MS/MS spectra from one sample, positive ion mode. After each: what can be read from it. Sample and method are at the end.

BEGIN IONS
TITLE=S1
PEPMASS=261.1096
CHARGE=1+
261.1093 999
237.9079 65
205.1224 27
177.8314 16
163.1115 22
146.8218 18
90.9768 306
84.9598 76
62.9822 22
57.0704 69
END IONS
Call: Reads as inorganic or metal-containing ion. Observed at 3.8 min.

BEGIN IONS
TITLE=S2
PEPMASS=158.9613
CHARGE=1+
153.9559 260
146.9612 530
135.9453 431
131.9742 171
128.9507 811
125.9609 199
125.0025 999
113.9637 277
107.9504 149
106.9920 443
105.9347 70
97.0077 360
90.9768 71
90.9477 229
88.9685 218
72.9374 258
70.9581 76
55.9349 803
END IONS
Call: Reads as inorganic or metal-containing ion. Observed at 3.8 min.

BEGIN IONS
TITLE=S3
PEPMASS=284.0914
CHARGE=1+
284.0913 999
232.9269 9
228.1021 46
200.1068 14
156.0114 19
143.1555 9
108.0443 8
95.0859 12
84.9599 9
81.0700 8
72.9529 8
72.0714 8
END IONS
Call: Unknown. Observed at 3.6 min.

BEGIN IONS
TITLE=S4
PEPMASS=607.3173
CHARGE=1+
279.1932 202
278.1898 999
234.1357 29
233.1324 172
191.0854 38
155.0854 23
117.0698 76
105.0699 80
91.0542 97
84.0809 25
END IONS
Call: Not annotated. Observed at 3.6 min.

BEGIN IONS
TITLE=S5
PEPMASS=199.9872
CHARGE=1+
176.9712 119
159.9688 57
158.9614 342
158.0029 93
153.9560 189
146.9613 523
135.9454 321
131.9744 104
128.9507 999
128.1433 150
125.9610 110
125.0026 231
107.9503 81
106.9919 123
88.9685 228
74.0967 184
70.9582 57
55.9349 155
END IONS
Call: Reads as inorganic or metal-containing ion. Observed at 4.0 min.

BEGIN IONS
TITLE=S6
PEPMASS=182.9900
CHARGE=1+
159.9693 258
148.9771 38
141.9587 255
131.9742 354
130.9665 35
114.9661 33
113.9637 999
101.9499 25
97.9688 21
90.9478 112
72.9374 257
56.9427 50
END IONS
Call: Reads as inorganic or metal-containing ion. Observed at 4.1 min.

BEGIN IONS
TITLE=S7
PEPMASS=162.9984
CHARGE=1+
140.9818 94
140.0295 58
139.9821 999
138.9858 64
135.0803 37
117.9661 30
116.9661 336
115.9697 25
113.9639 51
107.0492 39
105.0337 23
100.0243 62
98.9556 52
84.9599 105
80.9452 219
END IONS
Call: Reads as inorganic or metal-containing ion. Observed at 3.8 min.

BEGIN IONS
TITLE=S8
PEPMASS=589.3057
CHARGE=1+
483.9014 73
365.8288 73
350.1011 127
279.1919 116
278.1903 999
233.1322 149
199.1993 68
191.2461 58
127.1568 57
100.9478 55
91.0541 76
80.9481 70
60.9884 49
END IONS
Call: Best ion formula, uncertain: C33H41N4O6+. A better scan would help confirm this. Observed at 3.8 min.
Peak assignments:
- 91.0541: C7H7+
- 233.1322: C18H17+
- 278.1903: C20H24N+

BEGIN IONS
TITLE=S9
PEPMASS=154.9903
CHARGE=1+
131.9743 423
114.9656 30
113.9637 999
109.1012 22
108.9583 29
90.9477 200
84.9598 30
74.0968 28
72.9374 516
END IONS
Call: Reads as inorganic or metal-containing ion. Observed at 3.8 min.

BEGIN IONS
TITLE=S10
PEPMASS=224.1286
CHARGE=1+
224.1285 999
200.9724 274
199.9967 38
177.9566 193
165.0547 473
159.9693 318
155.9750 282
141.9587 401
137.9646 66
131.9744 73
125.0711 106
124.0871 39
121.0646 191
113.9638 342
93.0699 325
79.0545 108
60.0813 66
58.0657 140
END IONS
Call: The ion is C12H18NO3+. Observed at 4.0 min.

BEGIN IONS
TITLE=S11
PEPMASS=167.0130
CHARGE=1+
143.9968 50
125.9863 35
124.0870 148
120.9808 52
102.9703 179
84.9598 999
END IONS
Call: Reads as calcium adduct ion (CaC5H7N2O2+). Observed at 3.9 min.

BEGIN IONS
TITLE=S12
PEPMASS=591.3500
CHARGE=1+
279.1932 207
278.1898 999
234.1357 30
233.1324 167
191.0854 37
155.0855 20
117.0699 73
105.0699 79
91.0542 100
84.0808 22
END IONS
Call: No confident match or formula. Observed at 3.7 min.

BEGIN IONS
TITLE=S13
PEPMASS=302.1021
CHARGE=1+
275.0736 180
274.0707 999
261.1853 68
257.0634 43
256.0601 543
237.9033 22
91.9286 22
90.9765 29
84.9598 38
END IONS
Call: Best ion formula, uncertain: C16H16NO5+. Observed at 4.0 min.
Ranked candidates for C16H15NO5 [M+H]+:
- CCOC(=O)c1cn2c(cc1=O)-c1cc(O)c(O)cc1CC2 7%
- CCOC(=O)c1cn2c3c(cc(OC)cc3c1=O)C(=O)CC2 7%
- not listed 86%
Peak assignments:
- 256.0601: C14H10NO4+ (loss of C2H6O)
- 274.0707: C14H12NO5+ (loss of C2H4)

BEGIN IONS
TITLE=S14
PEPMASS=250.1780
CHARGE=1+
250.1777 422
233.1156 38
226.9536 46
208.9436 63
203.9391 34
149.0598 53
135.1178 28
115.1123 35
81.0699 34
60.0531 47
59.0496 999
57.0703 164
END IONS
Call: [M+Na]+ of C13H25NO2, probably 1-(heptan-2-ylamino)cyclopentane-1-carboxylic acid, CCCCCC(C)NC1(C(=O)O)CCCC1. Another ion of the same compound would help confirm this. Observed at 4.0 min.
Peak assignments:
- 57.0703: C4H9+ (piece *CCCC)
- 59.0496: C3H7O+
- 250.1777: C13H25NNaO2+ (precursor)

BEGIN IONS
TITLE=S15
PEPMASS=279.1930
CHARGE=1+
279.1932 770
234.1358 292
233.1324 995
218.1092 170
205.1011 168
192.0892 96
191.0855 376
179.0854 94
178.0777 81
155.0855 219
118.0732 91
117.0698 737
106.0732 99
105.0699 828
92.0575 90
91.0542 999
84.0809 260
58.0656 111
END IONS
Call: Best ion formula, uncertain: C20H24N+. The selected precursor is its M+1 isotope peak. Observed at 3.6 min.

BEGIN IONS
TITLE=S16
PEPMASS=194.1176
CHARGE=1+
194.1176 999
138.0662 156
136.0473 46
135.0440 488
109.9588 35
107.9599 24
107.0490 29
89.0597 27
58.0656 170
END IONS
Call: C11H16NO2+; most likely C11H16NO2 as [M]+. No structure assigned. Observed at 3.9 min.
Ranked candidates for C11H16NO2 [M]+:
- (4-carboxyphenyl)methyl-trimethylazanium, C[N+](C)(C)Cc1ccc(C(=O)O)cc1 55%
- (3-carboxyphenyl)methyl-trimethylazanium, C[N+](C)(C)Cc1cccc(C(=O)O)c1 6%
- not listed 39%
Peak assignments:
- 58.0656: C3H8N+
- 107.0490: C7H7O+ (loss of C4H9NO)
- 135.0440: C8H7O2+ (loss of C3H9N)
- 194.1176: C11H16NO2+ (precursor)

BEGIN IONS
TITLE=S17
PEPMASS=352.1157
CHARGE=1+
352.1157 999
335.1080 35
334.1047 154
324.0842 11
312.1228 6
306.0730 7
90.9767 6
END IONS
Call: C18H19NNaO5+; most likely C18H19NO5 as [M+Na]+. No structure assigned. Observed at 3.6 min.
Peak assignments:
- 306.0730: C16H13NNaO4+ (loss of C2H6O)
- 324.0842: C16H15NNaO5+ (loss of C2H4)
- 334.1047: C18H17NNaO4+ (loss of H2O)
- 352.1157: C18H19NNaO5+ (precursor)

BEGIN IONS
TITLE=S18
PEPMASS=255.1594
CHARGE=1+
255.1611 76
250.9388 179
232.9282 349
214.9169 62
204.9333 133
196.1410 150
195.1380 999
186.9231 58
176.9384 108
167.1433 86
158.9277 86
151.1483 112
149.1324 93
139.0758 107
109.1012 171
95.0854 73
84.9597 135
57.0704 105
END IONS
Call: C14H23O4+; most likely C14H22O4 as [M+H]+. No structure assigned. Observed at 4.1 min.
Peak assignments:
- 57.0704: C4H9+
- 95.0854: C7H11+
- 109.1012: C8H13+
- 139.0758: C8H11O2+
- 149.1324: C11H17+
- 151.1483: C11H19+
- 167.1433: C11H19O+ (loss of C3H4O3)
- 195.1380: C12H19O2+ (loss of C2H4O2)
- 255.1611: C14H23O4+ (precursor)

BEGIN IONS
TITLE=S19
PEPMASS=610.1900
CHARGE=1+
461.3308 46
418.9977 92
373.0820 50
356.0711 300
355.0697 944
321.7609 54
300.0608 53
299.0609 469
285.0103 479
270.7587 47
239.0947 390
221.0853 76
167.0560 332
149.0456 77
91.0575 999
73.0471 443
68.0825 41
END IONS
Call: Reads as siloxane background ion. Observed at 3.9 min.

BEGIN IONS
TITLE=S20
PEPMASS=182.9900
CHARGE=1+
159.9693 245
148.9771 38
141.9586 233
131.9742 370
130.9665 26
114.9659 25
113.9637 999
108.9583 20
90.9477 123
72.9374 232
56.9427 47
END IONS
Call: Reads as inorganic or metal-containing ion. Observed at 3.8 min.

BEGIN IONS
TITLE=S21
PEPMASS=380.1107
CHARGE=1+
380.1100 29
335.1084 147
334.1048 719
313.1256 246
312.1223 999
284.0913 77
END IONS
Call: C19H19NNaO6+; most likely C19H19NO6 as [M+Na]+. No structure assigned. Another ion of the same compound would help confirm this. Observed at 3.6 min.
Peak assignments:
- 284.0913: C16H14NO4+ (loss of C3H5NaO2)
- 334.1048: C18H17NNaO4+ (loss of CH2O2)
- 380.1100: C19H19NNaO6+ (precursor)

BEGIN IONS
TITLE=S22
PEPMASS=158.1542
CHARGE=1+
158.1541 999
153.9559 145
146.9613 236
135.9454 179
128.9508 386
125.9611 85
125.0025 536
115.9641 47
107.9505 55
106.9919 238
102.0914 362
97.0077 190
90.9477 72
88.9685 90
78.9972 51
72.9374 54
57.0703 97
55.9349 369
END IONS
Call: C9H20NO+; most likely C9H19NO as [M+H]+. No structure assigned. Some main peaks are unassigned, so the spectrum may be mixed. Observed at 4.0 min.

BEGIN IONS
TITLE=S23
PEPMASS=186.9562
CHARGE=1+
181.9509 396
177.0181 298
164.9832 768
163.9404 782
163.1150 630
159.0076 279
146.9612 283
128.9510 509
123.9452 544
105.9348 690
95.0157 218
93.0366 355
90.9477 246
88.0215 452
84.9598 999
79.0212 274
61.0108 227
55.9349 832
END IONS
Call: Reads as inorganic or metal-containing ion. Observed at 3.6 min.

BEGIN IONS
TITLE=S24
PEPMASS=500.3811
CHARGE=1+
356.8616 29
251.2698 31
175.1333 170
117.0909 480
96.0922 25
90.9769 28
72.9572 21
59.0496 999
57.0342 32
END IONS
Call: [M+NH4]+ of C24H50O9, probably PPG (8), CC(O)COC(C)COC(C)COC(C)COC(C)COC(C)COC(C)COC(C)CO. Class: Organooxygen compounds. Observed at 3.9 min.
Ranked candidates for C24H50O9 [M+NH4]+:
- PPG (8), CC(O)COC(C)COC(C)COC(C)COC(C)COC(C)COC(C)COC(C)CO 72%
- CC(O)COC(C)COC(C)COC(C)COCC(C)OCC(C)OCC(C)OCC(C)O 6%
- not listed 22%
Peak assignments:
- 59.0496: C3H7O+
- 117.0909: C6H13O2+
- 175.1333: C9H19O3+

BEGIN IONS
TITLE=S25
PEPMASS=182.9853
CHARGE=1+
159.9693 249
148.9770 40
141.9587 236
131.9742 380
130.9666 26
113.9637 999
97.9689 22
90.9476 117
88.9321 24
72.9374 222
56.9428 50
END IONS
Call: Reads as inorganic or metal-containing ion. Observed at 3.9 min.

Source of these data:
Instrument: Q Exactive
Preparation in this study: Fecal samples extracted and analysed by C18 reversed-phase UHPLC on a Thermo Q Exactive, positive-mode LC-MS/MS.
Run type: standard
Material: standard mix
Title: ONR MouseStudy
Tags: Sleep Disruption
Accession: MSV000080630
